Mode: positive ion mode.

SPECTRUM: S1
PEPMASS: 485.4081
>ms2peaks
409.345,416 C29H45O+ (C2H8N2O lost)
425.341,375 C29H45O2+ (C2H8N2 lost)
426.338,134 C28H44NO2+ (C3H9N lost)
427.352,661 C29H47O2+ (C2H6N2 lost)
451.322,244
467.352,137
468.318,141
469.327,429
469.365,401
485.413,999 C31H53N2O2+ (precursor)
Best ion formula, uncertain: C31H53N2O2+. This ion alone may not settle the call. Confidence 0.65. RT = 727 s

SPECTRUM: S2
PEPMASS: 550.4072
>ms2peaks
107.085,308 C8H11+
121.102,235
147.118,337 C11H15+
159.116,211 C12H15+
187.147,234 C14H19+
189.162,999
191.176,295
203.177,218
229.194,245 C17H25+
409.307,259
[M+NH4]+ of C32H52O6; a weak lead is alisol A 24-acetate, CC(=O)OC(C(O)CC(C)C1=C2CC(O)C3C4(C)CCC(=O)C(C)(C)C4CCC3(C)C2(C)CC1)C(C)(C)O or something close to it. Confidence 0.54. RT = 719 s.
Candidates for C32H52O6 [M+NH4]+, with the chance of each: 0.16 alisol A 24-acetate, CC(=O)OC(C(O)CC(C)C1=C2CC(O)C3C4(C)CCC(=O)C(C)(C)C4CCC3(C)C2(C)CC1)C(C)(C)O; 0.05 Alisol A 23-acetate, CC(=O)OC(CC(C)C1=C2CC(O)C3C4(C)CCC(=O)C(C)(C)C4CCC3(C)C2(C)CC1)C(O)C(C)(C)O; 0.79 not listed

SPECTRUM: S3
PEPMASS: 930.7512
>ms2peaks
109.100,63 C8H13+
177.165,82
203.179,69
217.199,112
221.153,110 C14H21O2+
439.356,411 C30H47O2+
440.361,84
457.367,999 C30H49O3+
458.368,187
474.387,84
Best ion formula, uncertain: C60H100NO6+. This ion alone may not settle the call. Confidence 0.76. RT = 720 s

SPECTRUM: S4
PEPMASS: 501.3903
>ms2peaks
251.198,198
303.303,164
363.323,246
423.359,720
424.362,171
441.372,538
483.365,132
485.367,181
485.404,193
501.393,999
Mass differences fit C2H4O2 to 441.372. Candidate ion formulas, none certain: C27H53N2O6+ (score 0.13, explains 85%). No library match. RT = 723 s

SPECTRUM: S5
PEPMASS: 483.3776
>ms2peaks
177.163,189
191.177,202
405.352,278 C30H45+ (C2H6O3 lost)
423.356,877
424.364,179
425.379,234 C30H49O+ (C2H2O2 lost)
441.372,482 C30H49O2+ (C2H2O lost)
442.377,659
465.372,457 C32H49O2+ (H2O lost)
483.381,999 C32H51O3+ (precursor)
Best ion formula, uncertain: C32H51O3+. A better scan would help confirm this. Confidence 0.58. RT = 722 s

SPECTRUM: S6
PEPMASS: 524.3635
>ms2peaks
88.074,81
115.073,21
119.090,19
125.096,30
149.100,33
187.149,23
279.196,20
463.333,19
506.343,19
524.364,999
Low-mass fragments fit 88.074 C4H10NO+. Formula: undetermined. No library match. RT = 725 s

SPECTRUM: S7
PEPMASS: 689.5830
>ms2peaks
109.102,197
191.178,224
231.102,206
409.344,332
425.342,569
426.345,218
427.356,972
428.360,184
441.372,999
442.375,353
Low-mass fragments fit 109.102 C8H13+. Formula: undetermined. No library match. RT = 733 s

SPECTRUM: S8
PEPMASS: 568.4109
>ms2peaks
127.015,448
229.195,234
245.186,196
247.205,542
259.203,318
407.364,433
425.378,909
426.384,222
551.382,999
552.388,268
Mass differences fit NH3 to 551.382. Candidate ion formulas, none certain: C34H54N3O4+ (score 0.60, explains 94%). Assuming C34H54N3O4+: peaks explained: 551.382 C34H51N2O4+, 247.205 C17H27O+, 245.186 C12H25N2O3+, 229.195 C17H25+, 127.015 C4H3N2O3+. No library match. RT = 744 s

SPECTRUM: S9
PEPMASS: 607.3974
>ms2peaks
121.028,236 C7H5O2+
175.146,227
177.163,944
189.162,291
191.181,215
201.164,248 C15H21+
203.180,401
215.179,221
391.333,219
451.358,999
Likely formula C36H56O6 ([M+Na]+, ion C36H56NaO6+). A better scan would help confirm this. Confidence 0.81. RT = 713 s.
Candidates for C36H56O6 [M+Na]+, with the chance of each: 0.10 CCCCCCC=CCCCCCCCC(=O)OC1C(C)=CC23C(=O)C(C=C(CO)C(O)C12O)C1C(CC3C)C1(C)C; 0.04 CCCCCCC=CCCCCCCCC(=O)OCC1=CC2C(=O)C3(C=C(C)C(O)C3(O)C1O)C(C)CC1C2C1(C)C (in silico); 0.86 not listed

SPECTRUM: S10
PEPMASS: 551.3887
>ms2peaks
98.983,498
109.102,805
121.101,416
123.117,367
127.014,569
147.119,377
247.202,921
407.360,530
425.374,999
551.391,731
Low-mass fragments fit 109.102 C8H13+. Formula: undetermined. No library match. RT = 723 s

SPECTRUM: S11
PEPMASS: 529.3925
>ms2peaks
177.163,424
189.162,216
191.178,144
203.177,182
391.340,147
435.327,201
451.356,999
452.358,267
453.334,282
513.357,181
Formula: undetermined. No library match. RT = 717 s

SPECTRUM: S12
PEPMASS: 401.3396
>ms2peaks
161.131,299
163.148,639
175.149,538 C13H19+
179.145,428 C12H19O+
191.177,436
193.159,472 C13H21O+
207.171,645
383.288,274
383.340,717
401.340,999 C27H45O2+ (precursor)
Likely formula C27H44O2 ([M+H]+, ion C27H45O2+). Confidence 0.76. RT = 724 s.
Candidates for C27H44O2 [M+H]+, with the chance of each: 0.10 CC1(C)C(O)CCC2(C)C1CCC1(C)C2CCC2C1(C)CCC1(C)CCC3OC321; 0.09 CC12CCC(=O)C1C1CCC3C4(C)CCC(O)C(C)(C)C4CCC3(C)C1(C)CC2; 0.81 not listed

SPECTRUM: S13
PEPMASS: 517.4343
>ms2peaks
191.181,316
303.304,305
363.325,704 C24H43O2+ (C8H14N2O lost)
423.354,688 C25H47N2O3+ (C7H10 lost)
439.359,714 C30H47O2+ (C2H10N2O lost)
440.360,528
457.365,999 C30H49O3+ (C2H8N2 lost)
481.370,323
483.367,436
500.378,339
Best ion formula, uncertain: C32H57N2O3+. This ion alone may not settle the call. Confidence 0.90. RT = 716 s

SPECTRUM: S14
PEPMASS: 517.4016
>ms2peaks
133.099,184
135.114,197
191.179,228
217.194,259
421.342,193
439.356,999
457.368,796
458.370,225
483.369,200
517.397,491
Mass differences fit C6H6 to 439.356. Candidate ion formulas, none certain: C31H53N2O4+ (score 0.62, explains 92%); C26H53N4O6+ (score 0.10, explains 92%). Assuming C31H53N2O4+: assigned ions: 457.368 C30H49O3+, 217.194 C16H25+, 133.099 C10H13+. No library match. RT = 718 s

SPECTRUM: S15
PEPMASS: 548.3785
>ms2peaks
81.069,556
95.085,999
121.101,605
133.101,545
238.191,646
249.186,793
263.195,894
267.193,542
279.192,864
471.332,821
Formula: undetermined. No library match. RT = 742 s

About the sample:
Organism or sample type: Euphorbia fiherenensis
Acquired on: Maxis II q-TOF
Preparation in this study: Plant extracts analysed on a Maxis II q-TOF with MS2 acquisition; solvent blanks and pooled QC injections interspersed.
Dataset: Various plant parts
MassIVE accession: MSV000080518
